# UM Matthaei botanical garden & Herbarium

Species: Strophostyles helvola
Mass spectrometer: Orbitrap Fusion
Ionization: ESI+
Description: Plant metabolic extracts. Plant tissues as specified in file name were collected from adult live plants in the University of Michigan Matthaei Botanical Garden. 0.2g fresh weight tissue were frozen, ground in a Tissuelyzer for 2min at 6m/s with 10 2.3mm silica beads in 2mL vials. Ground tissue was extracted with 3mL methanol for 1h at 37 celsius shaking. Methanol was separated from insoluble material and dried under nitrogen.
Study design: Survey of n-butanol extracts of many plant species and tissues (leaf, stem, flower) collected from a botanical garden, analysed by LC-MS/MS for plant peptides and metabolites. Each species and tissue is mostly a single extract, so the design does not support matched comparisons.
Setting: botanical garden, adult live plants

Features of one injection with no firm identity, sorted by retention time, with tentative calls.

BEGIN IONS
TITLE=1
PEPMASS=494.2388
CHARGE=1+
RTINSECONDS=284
122.0963 57
126.0914 60
166.0862 56 C9H12NO2+
168.1015 135 C9H14NO2+
186.1121 96 C9H16NO3+
294.1328 57 C15H20NO5+
312.1439 151 C15H22NO6+
330.1545 329 C15H24NO7+
476.2281 59 C25H34NO8+ loss of H2O
494.2379 999 precursor
END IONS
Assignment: Best ion formula, uncertain: C25H36NO9+. A better scan would help confirm this.

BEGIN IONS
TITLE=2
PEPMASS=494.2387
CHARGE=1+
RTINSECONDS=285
122.0965 100
126.0913 65
166.0860 94 C9H12NO2+
168.1018 248 C9H14NO2+
186.1127 65 C9H16NO3+
294.1340 96 C15H20NO5+
312.1442 310 C15H22NO6+
330.1545 807 C15H24NO7+
476.2285 82 C25H34NO8+ loss of H2O
494.2384 999 precursor
END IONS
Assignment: Best ion formula, uncertain: C25H36NO9+. A better scan would help confirm this.

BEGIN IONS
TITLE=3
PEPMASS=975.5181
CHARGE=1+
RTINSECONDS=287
85.0289 513 C4H5O2+
129.0545 334 C6H9O3+
141.0182 231 C6H5O4+
379.3011 258 C27H39O+
407.3298 370 C29H43O+
419.3321 433 C30H43O+
425.3406 530 C29H45O2+
437.3413 999 C30H45O2+
455.3531 678 C30H47O3+
473.3616 213 C30H49O4+
END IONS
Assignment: [M+H]+ of C48H78O20; a weak lead is CC1OC(OC2C(OC3C(OC4CCC5(C)C(CCC6(C)C5CC=C5C7CC(C)(CO)C(O)C(O)C7(C)CCC56C)C4(C)CO)OC(C(=O)O)C(O)C3O)OC(CO)C(O)C2O)C(O)C(O)C1O or something close to it. Class: Prenol lipids.

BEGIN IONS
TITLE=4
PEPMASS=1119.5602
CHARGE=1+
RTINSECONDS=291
85.0289 239 C4H5O2+
129.0546 107 C6H9O3+
141.0182 118 C6H5O4+
189.1635 111 C14H21+
203.1797 134 C15H23+
407.3309 162 C29H43O+
409.3470 196 C29H45O+
419.3303 584 C30H43O+
437.3413 999 C30H45O2+
455.3516 171 C30H47O3+
END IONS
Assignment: [M+H]+ of C54H86O24; a weak lead is Lablaboside B, CC1OC(OC2C(OC3C(OC4CCC5(C)C(CCC6(C)C5CC=C5C7CC(C)(C)CCC7(C(=O)OC7OC(CO)C(O)C(O)C7O)CCC56C)C4(C)CO)OC(C(=O)O)C(O)C3O)OC(CO)C(O)C2O)C(O)C(O)C1O or something close to it. Class: Prenol lipids.

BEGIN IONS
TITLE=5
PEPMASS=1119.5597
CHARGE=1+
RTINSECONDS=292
85.0289 207 C4H5O2+
129.0547 114 C6H9O3+
189.1636 125 C14H21+
203.1793 116 C15H23+
205.1586 112 C14H21O+
407.3305 196 C29H43O+
409.3462 151 C29H45O+
419.3305 508 C30H43O+
437.3412 999 C30H45O2+
455.3519 138 C30H47O3+
END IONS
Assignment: [M+H]+ of C54H86O24; a weak lead is Lablaboside B, CC1OC(OC2C(OC3C(OC4CCC5(C)C(CCC6(C)C5CC=C5C7CC(C)(C)CCC7(C(=O)OC7OC(CO)C(O)C(O)C7O)CCC56C)C4(C)CO)OC(C(=O)O)C(O)C3O)OC(CO)C(O)C2O)C(O)C(O)C1O or something close to it. Class: Prenol lipids.

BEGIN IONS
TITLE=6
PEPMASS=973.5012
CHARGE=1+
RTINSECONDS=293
85.0289 112 C4H5O2+
141.0182 245 C6H5O4+
163.0598 145 C6H11O5+
203.1799 127 C15H23+
205.1588 132 C14H21O+
407.3294 180
409.3473 184 C29H45O+
419.3305 575 C30H43O+
437.3414 999 C30H45O2+
455.3522 118 C30H47O3+
END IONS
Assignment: [M+H]+ of C48H76O20; a weak lead is CC1(COC2OC(CO)C(O)C(O)C2O)CC(=O)C2(C)CCC3(C)C(=CCC4C5(C)CCC(OC6OC(C(=O)O)C(O)C(O)C6OC6OC(CO)C(O)C(O)C6O)C(C)(CO)C5CCC43C)C2C1 or something close to it.

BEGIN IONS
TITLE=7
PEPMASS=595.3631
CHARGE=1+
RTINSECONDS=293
71.0499 96 C4H7O+
85.0289 175 C4H5O2+
95.0860 113 C7H11+
199.1480 83 C15H19+
201.1641 83 C15H21+
287.0552 999 C15H11O6+
336.1869 115
419.3276 116
577.3541 127 C36H49O6+ loss of H2O
595.3608 273 precursor
END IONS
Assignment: Best ion formula, uncertain: C36H51O7+.

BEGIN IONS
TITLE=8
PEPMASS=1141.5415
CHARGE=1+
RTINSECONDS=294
317.0656 139 C16H13O7+
331.1010 42 C12H20NaO9+
337.1070 57 C20H17O5+
445.1323 56 C17H26NaO12+
479.1227 35 C13H28NaO17+
489.1181 32 C27H21O9+
501.1753 85
507.1322 124 C18H28NaO15+
657.3966 78 C36H58NaO9+
1141.5396 999 precursor
END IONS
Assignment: Best ion formula, uncertain: C54H86NaO24+.
Structure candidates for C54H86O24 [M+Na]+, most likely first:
Lablaboside B, CC1OC(OC2C(OC3C(OC4CCC5(C)C(CCC6(C)C5CC=C5C7CC(C)(C)CCC7(C(=O)OC7OC(CO)C(O)C(O)C7O)CCC56C)C4(C)CO)OC(C(=O)O)C(O)C3O)OC(CO)C(O)C2O)C(O)C(O)C1O, p=0.11
CC1OC(OC2C(CO)OC(OCC3OC(OC(=O)C45CCC(C)(C)CC4C4=CCC6C7(C)CCC(OC8OC(C(=O)O)C(O)C(O)C8O)C(C)(CO)C7CCC6(C)C4(C)CC5)C(O)C(O)C3O)C(O)C2O)C(O)C(O)C1O, p=0.05
Sandrosaponin IX, CC1(C)CCC2(C(=O)OC3OC(CO)C(O)C(O)C3O)CCC3(C)C(=CCC4C5(C)CCC(OC6OC(C(=O)O)C(O)C(O)C6OC6OC(CO)C(O)C(O)C6OC6OC(CO)C(O)C(O)C6O)C(C)(C)C5CCC43C)C2C1, p=0.03
not listed, p=0.81

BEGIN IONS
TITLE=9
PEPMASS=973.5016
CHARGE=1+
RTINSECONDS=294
141.0181 229 C6H5O4+
163.0600 165 C6H11O5+
189.1636 137 C14H21+
203.1792 132 C15H23+
205.1585 113 C14H21O+
391.3360 121 C29H43+
407.3308 215 C29H43O+
409.3465 190 C29H45O+
419.3307 558 C30H43O+
437.3414 999 C30H45O2+
END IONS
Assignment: [M+H]+ of C48H76O20; a weak lead is CC1(COC2OC(CO)C(O)C(O)C2O)CC(=O)C2(C)CCC3(C)C(=CCC4C5(C)CCC(OC6OC(C(=O)O)C(O)C(O)C6OC6OC(CO)C(O)C(O)C6O)C(C)(CO)C5CCC43C)C2C1 or something close to it.

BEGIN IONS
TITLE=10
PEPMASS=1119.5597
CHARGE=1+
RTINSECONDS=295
85.0289 170 C4H5O2+
129.0546 120 C6H9O3+
141.0184 128 C6H5O4+
189.1636 108 C14H21+
391.3377 107 C29H43+
407.3306 206 C29H43O+
409.3456 138 C29H45O+
419.3306 598 C30H43O+
437.3407 999 C30H45O2+
455.3503 179
END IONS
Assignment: [M+H]+ of C54H86O24; a weak lead is Lablaboside B, CC1OC(OC2C(OC3C(OC4CCC5(C)C(CCC6(C)C5CC=C5C7CC(C)(C)CCC7(C(=O)OC7OC(CO)C(O)C(O)C7O)CCC56C)C4(C)CO)OC(C(=O)O)C(O)C3O)OC(CO)C(O)C2O)C(O)C(O)C1O or something close to it. Class: Prenol lipids.

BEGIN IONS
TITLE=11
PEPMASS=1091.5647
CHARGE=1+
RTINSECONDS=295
85.0289 277 C4H5O2+
129.0547 166 C6H9O3+
141.0181 209 C6H5O4+
203.1795 120 C15H23+
215.1792 130 C16H23+
219.1744 121 C15H23O+
233.1899 148 C16H25O+
421.3460 591 C30H45O+
439.3568 999 C30H47O2+
457.3671 269 C30H49O3+
END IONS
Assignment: [M+H]+ of C53H86O23; a weak lead is CC1OC(OC2C(OC3C(OC4CCC5(C)C(CCC6(C)C5CC=C5C7CC(C)(C)C(OC8OCC(O)C(O)C8O)C(O)C7(C)CCC56C)C4(C)CO)OC(C(=O)O)C(O)C3O)OC(CO)C(O)C2O)C(O)C(O)C1O or something close to it.
Structure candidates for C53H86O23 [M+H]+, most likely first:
Kudzusaponin SA3, CC1OC(OC2C(OC3C(OC4CCC5(C)C(CCC6(C)C5CC=C5C7CC(C)(C)C(O)C(OC8OCC(O)C(O)C8O)C7(C)CCC56C)C4(C)CO)OC(C(=O)O)C(O)C3O)OC(CO)C(O)C2O)C(O)C(O)C1O, p=0.15
CC1OC(OC2C(OC3C(OC4CCC5(C)C(CCC6(C)C5CC=C5C7CC(C)(C)C(OC8OCC(O)C(O)C8O)C(O)C7(C)CCC56C)C4(C)CO)OC(C(=O)O)C(O)C3O)OC(CO)C(O)C2O)C(O)C(O)C1O, p=0.03
not listed, p=0.82

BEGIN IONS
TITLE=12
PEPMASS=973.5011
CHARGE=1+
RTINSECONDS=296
85.0289 130 C4H5O2+
141.0181 239 C6H5O4+
163.0600 149 C6H11O5+
189.1633 129 C14H21+
391.3359 127 C29H43+
407.3305 205 C29H43O+
409.3468 197 C29H45O+
419.3303 563 C30H43O+
437.3409 999 C30H45O2+
455.3513 120 C30H47O3+
END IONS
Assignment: [M+H]+ of C48H76O20; a weak lead is CC1(COC2OC(CO)C(O)C(O)C2O)CC(=O)C2(C)CCC3(C)C(=CCC4C5(C)CCC(OC6OC(C(=O)O)C(O)C(O)C6OC6OC(CO)C(O)C(O)C6O)C(C)(CO)C5CCC43C)C2C1 or something close to it.

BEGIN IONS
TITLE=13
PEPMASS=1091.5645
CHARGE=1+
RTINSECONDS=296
85.0290 330 C4H5O2+
95.0862 144 C7H11+
129.0546 169 C6H9O3+
141.0183 278 C6H5O4+
203.1797 158 C15H23+
215.1791 163 C16H23+
233.1909 160 C16H25O+
421.3457 731 C30H45O+
439.3569 999 C30H47O2+
457.3669 296 C30H49O3+
END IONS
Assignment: [M+H]+ of C53H86O23; a weak lead is CC1OC(OC2C(OC3C(OC4CCC5(C)C(CCC6(C)C5CC=C5C7CC(C)(C)C(OC8OCC(O)C(O)C8O)C(O)C7(C)CCC56C)C4(C)CO)OC(C(=O)O)C(O)C3O)OC(CO)C(O)C2O)C(O)C(O)C1O or something close to it.
Structure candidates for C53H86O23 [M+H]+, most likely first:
Kudzusaponin SA3, CC1OC(OC2C(OC3C(OC4CCC5(C)C(CCC6(C)C5CC=C5C7CC(C)(C)C(O)C(OC8OCC(O)C(O)C8O)C7(C)CCC56C)C4(C)CO)OC(C(=O)O)C(O)C3O)OC(CO)C(O)C2O)C(O)C(O)C1O, p=0.15
CC1OC(OC2C(OC3C(OC4CCC5(C)C(CCC6(C)C5CC=C5C7CC(C)(C)C(OC8OCC(O)C(O)C8O)C(O)C7(C)CCC56C)C4(C)CO)OC(C(=O)O)C(O)C3O)OC(CO)C(O)C2O)C(O)C(O)C1O, p=0.03
not listed, p=0.82

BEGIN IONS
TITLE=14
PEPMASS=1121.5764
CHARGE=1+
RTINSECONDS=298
85.0289 456 C4H5O2+
129.0547 225 C6H9O3+
141.0184 246 C6H5O4+
147.0650 149 C6H11O4+
149.1322 149 C11H17+
203.1794 166 C15H23+
219.1743 163 C15H23O+
421.3452 717
439.3574 999 C30H47O2+
457.3668 975 C30H49O3+
END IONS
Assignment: [M+H]+ of C54H88O24; a weak lead is CC1OC(OC2C(OC3C(OC4CCC5(C)C(CCC6(C)C5CC=C5C7CC(C)(C)C(O)C(OC8OC(CO)C(O)C(O)C8O)C7(C)CCC56C)C4(C)CO)OC(C(=O)O)C(O)C3O)OC(CO)C(O)C2O)C(O)C(O)C1O or something close to it. Class: Prenol lipids.

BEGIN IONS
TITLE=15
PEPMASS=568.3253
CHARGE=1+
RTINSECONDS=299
86.0969 47 C5H12N+
104.1073 981 C5H14NO+
184.0733 999 C5H15NO4P+
258.1115 32
412.2093 51 C17H35NO8P+
452.2406 132 C20H39NO8P+
514.2902 30
532.3032 102 C26H47NO8P+ loss of 2 H2O
550.3140 215 C26H49NO9P+ loss of H2O
568.3246 212 precursor
END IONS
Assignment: Tentatively the lipid PC 18:1;O2 (C26H50NO10P, [M+H]+).

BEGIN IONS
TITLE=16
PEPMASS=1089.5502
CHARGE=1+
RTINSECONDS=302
85.0289 171 C4H5O2+
141.0183 109 C6H5O4+
189.1639 105 C14H21+
203.1795 114 C15H23+
205.1585 107 C14H21O+
407.3303 197 C29H43O+
409.3469 146 C29H45O+
419.3304 538 C30H43O+
437.3414 999 C30H45O2+
455.3525 204 C30H47O3+
END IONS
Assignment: Likely formula C53H84O23 ([M+H]+, ion C53H85O23+). Class: Prenol lipids.

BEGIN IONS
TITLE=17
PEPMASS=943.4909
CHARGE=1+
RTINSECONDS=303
141.0184 168 C6H5O4+
189.1639 142 C14H21+
203.1792 119 C15H23+
205.1587 114 C14H21O+
391.3365 130 C29H43+
407.3295 208
409.3453 196 C29H45O+
419.3301 655 C30H43O+
437.3412 999 C30H45O2+
455.3540 129 C30H47O3+
END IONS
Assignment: Best ion formula, uncertain: C47H75O19+. Class: Prenol lipids.
Structure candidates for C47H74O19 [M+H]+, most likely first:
CC1CCC2(C(=O)OC3OC(CO)C(O)C(O)C3O)CCC3(C)C(=CCC4C5(C)CCC(OC6OC(C(=O)O)C(O)C(O)C6OC6OCC(O)C(O)C6O)C(C)(C)C5CCC43C)C2C1(C)O, p=0.13
CC1(C(=O)OC2OC(CO)C(O)C(O)C2O)CCC2(C)CCC3(C)C(=CCC4C5(C)CCC(OC6OC(C(=O)O)C(O)C(O)C6OC6OCC(O)C(O)C6O)C(C)(CO)C5CCC43C)C2C1, p=0.04
not listed, p=0.83

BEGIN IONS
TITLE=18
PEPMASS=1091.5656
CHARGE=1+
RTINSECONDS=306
85.0291 311 C4H5O2+
97.0287 210 C5H5O2+
141.0180 321 C6H5O4+
145.0493 292 C6H9O4+
163.0602 289 C6H11O5+
203.1792 174 C15H23+
405.3513 275 C30H45+
423.3622 999 C30H47O+
439.3568 199 C30H47O2+
441.3723 271 C30H49O2+
END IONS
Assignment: [M+H]+ of C53H86O23; a weak lead is CC1(C)CCC2(C(=O)OC3OC(COC4OC(CO)C(O)C(O)C4O)C(O)C(O)C3O)CCC3(C)C(=CCC4C5(C)CCC(OC6OC(CO)C(O)C(OC7OCC(O)C(O)C7O)C6O)C(C)(CO)C5CCC43C)C2C1 or something close to it. Class: Prenol lipids. A better scan would help confirm this.

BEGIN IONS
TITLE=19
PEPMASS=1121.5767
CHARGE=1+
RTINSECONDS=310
85.0290 262 C4H5O2+
129.0544 207 C6H9O3+
141.0184 191 C6H5O4+
163.0605 126 C6H11O5+
175.1478 126 C13H19+
207.1743 118 C14H23O+
381.3149 439 C27H41O+
421.3462 927 C30H45O+
439.3565 999 C30H47O2+
597.3810 115
END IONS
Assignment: [M+H]+ of C54H88O24; a weak lead is CC1OC(OC2C(OC3C(OC4CCC5(C)C(CCC6(C)C5CC=C5C7CC(C)(C)C(O)C(OC8OC(CO)C(O)C(O)C8O)C7(C)CCC56C)C4(C)CO)OC(C(=O)O)C(O)C3O)OC(CO)C(O)C2O)C(O)C(O)C1O or something close to it. Class: Prenol lipids.

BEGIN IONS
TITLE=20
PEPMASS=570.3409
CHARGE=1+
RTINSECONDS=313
104.1073 999 C5H14NO+
184.0735 941 C5H15NO4P+
258.1082 50
336.1998 100
336.2341 69
412.2080 204
516.3094 64 C26H47NO7P+ loss of 3 H2O
534.3181 151 C26H49NO8P+ loss of 2 H2O
552.3273 166
570.3405 205 precursor
END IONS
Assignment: Tentatively the lipid LPC 18:1;O3 (C26H52NO10P, [M+H]+).

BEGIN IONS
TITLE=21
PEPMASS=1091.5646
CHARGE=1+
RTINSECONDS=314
85.0289 326 C4H5O2+
129.0547 161 C6H9O3+
141.0182 254 C6H5O4+
189.1635 167 C14H21+
201.1628 143
403.3368 136 C30H43+
409.3455 227 C29H45O+
421.3463 839 C30H45O+
439.3571 999 C30H47O2+
457.3670 264 C30H49O3+
END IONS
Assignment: [M+H]+ of C53H86O23; a weak lead is CC1OC(OC2C(OC3C(OC4CCC5(C)C(CCC6(C)C5CC=C5C7CC(C)(C)C(OC8OCC(O)C(O)C8O)C(O)C7(C)CCC56C)C4(C)CO)OC(C(=O)O)C(O)C3O)OC(CO)C(O)C2O)C(O)C(O)C1O or something close to it.
Structure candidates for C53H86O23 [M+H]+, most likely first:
Kudzusaponin SA3, CC1OC(OC2C(OC3C(OC4CCC5(C)C(CCC6(C)C5CC=C5C7CC(C)(C)C(O)C(OC8OCC(O)C(O)C8O)C7(C)CCC56C)C4(C)CO)OC(C(=O)O)C(O)C3O)OC(CO)C(O)C2O)C(O)C(O)C1O, p=0.15
CC1OC(OC2C(OC3C(OC4CCC5(C)C(CCC6(C)C5CC=C5C7CC(C)(C)C(OC8OCC(O)C(O)C8O)C(O)C7(C)CCC56C)C4(C)CO)OC(C(=O)O)C(O)C3O)OC(CO)C(O)C2O)C(O)C(O)C1O, p=0.03
not listed, p=0.82

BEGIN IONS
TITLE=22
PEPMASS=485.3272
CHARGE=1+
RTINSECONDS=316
111.0807 999 C7H11O+
149.1324 423 C11H17+
161.1324 449 C12H17+
187.1478 435 C14H19+
189.1638 508 C14H21+
201.1640 778 C15H21+
233.1530 467 C15H21O2+
393.3148 443 C28H41O+ loss of C2H4O4
467.3156 833 C30H43O4+ loss of H2O
485.3264 393 precursor
END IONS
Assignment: Likely formula C30H44O5 ([M+H]+, ion C30H45O5+). Class: Prenol lipids.

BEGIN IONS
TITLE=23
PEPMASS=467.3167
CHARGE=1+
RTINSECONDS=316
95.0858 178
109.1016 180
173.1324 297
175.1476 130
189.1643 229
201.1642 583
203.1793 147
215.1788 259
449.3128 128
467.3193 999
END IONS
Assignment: By mass alone: 173.1324 C13H17+, 109.1016 C8H13+, 95.0858 C7H11+.

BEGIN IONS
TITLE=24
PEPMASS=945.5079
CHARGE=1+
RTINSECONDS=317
85.0290 161 C4H5O2+
109.1017 130 C8H13+
141.0184 380 C6H5O4+
145.0496 150 C6H9O4+
159.0286 136 C6H7O5+
163.0602 202 C6H11O5+
205.1596 233 C14H21O+
233.1893 177 C16H25O+
421.3463 650 C30H45O+
439.3570 999 C30H47O2+
END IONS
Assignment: Likely formula C47H76O19 ([M+H]+, ion C47H77O19+).
Structure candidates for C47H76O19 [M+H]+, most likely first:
Kudzusaponin SA2, CC1(C)CC2C3=CCC4C5(C)CCC(OC6OC(C(=O)O)C(O)C(O)C6OC6OC(CO)C(O)C(O)C6O)C(C)(CO)C5CCC4(C)C3(C)CCC2(C)C(OC2OCC(O)C(O)C2O)C1O, p=0.25
CC1(C)CC2C3=CCC4C5(C)CCC(OC6OC(C(=O)O)C(O)C(O)C6O)C(C)(CO)C5CCC4(C)C3(C)CCC2(C)C(OC2OCC(O)C(OC3OC(CO)C(O)C(O)C3O)C2O)C1O, p=0.04
not listed, p=0.71

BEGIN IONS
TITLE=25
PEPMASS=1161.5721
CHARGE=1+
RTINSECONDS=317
85.0289 177 C4H5O2+
127.0393 91 C6H7O3+
129.0548 95 C6H9O3+
189.1640 104 C14H21+
203.1799 139 C15H23+
407.3324 196 C29H43O+
409.3474 164 C29H45O+
419.3307 546 C30H43O+
437.3416 999 C30H45O2+
455.3523 127 C30H47O3+
END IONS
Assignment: Likely formula C56H88O25 ([M+H]+, ion C56H89O25+). Class: Prenol lipids. A better scan would help confirm this.

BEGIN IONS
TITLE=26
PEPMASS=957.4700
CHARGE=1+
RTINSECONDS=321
85.0290 370 C4H5O2+
111.0444 146 C6H7O2+
129.0546 222 C6H9O3+
141.0180 259 C6H5O4+
147.0652 173 C6H11O4+
195.1740 164 C13H23O+
201.1637 248 C15H21+
439.3208 272 C29H43O3+
467.3153 999 C30H43O4+
485.3250 575 C30H45O5+
END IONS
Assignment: Likely formula C47H72O20 ([M+H]+, ion C47H73O20+).

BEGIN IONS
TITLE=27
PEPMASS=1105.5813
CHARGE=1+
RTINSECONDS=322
85.0289 326 C4H5O2+
129.0547 137 C6H9O3+
141.0182 208 C6H5O4+
145.0495 130 C6H9O4+
163.0600 124 C6H11O5+
203.1794 274 C15H23+
217.1949 126 C16H25+
405.3513 224 C30H45+
423.3618 999 C30H47O+
441.3727 188 C30H49O2+
END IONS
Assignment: Likely formula C54H88O23 ([M+H]+, ion C54H89O23+). Class: Prenol lipids.
Structure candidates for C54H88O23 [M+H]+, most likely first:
Primulic acid, CC1OC(OC2C(OC3CCC4(C)C(CCC5(C)C4CC=C4C6CC(C)(C)CCC6(CO)C(O)CC45C)C3(C)C)OC(C(=O)O)C(OC3OC(COC4OC(CO)C(O)C(O)C4O)C(O)C(O)C3O)C2O)C(O)C(O)C1O, p=0.26
CC1OC(OC2C(OC3OC(CO)C(O)C(O)C3OC3OC(CO)C(O)C(O)C3O)OC(C(=O)OC3CCC4(C)C(CCC5(C)C4CC=C4C6CC(C)(C)CCC6(CO)C(O)CC45C)C3(C)C)C(O)C2O)C(O)C(O)C1O, p=0.06
not listed, p=0.68

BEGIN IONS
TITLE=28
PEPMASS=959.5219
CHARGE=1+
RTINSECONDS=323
85.0289 421 C4H5O2+
129.0546 194 C6H9O3+
141.0183 361 C6H5O4+
163.0599 201 C6H11O5+
203.1793 322 C15H23+
409.3470 466 C29H45O+
421.3464 875 C30H45O+
423.3622 428 C30H47O+
427.3564 221 C29H47O2+
439.3575 999 C30H47O2+
END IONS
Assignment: [M+H]+ of C48H78O19; a weak lead is soyasaponin A3, CC1OC(OC2C(OC3C(OC4CCC5(C)C(CCC6(C)C5CC=C5C7CC(C)(C)C(O)C(O)C7(C)CCC56C)C4(C)CO)OC(C(=O)O)C(O)C3O)OC(CO)C(O)C2O)C(O)C(O)C1O or something close to it.
Structure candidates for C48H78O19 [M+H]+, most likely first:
CC1OC(OC2C(OC3C(OC4CCC5(C)C(CCC6(C)C5CC=C5C7CC(C)(CO)CC(O)C7(C)CCC56C)C4(C)CO)OC(C(=O)O)C(O)C3O)OC(CO)C(O)C2O)C(O)C(O)C1O, p=0.20
soyasaponin A3, CC1OC(OC2C(OC3C(OC4CCC5(C)C(CCC6(C)C5CC=C5C7CC(C)(C)C(O)C(O)C7(C)CCC56C)C4(C)CO)OC(C(=O)O)C(O)C3O)OC(CO)C(O)C2O)C(O)C(O)C1O, p=0.10
not listed, p=0.70

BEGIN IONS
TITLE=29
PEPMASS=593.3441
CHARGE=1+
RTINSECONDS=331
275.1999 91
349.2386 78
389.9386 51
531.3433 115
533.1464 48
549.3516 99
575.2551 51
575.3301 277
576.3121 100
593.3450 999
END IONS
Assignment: Composition C34H50NaO7+; not identified further. Another ion of the same compound would help confirm this.

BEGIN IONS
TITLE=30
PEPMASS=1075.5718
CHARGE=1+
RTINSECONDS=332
85.0289 248 C4H5O2+
129.0548 135 C6H9O3+
141.0181 256 C6H5O4+
159.0289 107 C6H7O5+
203.1789 291 C15H23+
247.2054 111 C17H27O+
405.3506 188 C30H45+
423.3622 999 C30H47O+
441.3717 179 C30H49O2+
1075.5735 143 precursor
END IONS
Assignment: [M+H]+ of C53H86O22; probably CC1OC(OC2CC(C)(C)CC3C4=CCC5C6(C)CCC(OC7OC(C(=O)O)C(O)C(O)C7OC7OC(CO)C(O)C(O)C7OC7OCC(O)C(O)C7O)C(C)(CO)C6CCC5(C)C4(C)CCC23C)C(O)C(O)C1O or a near isomer.
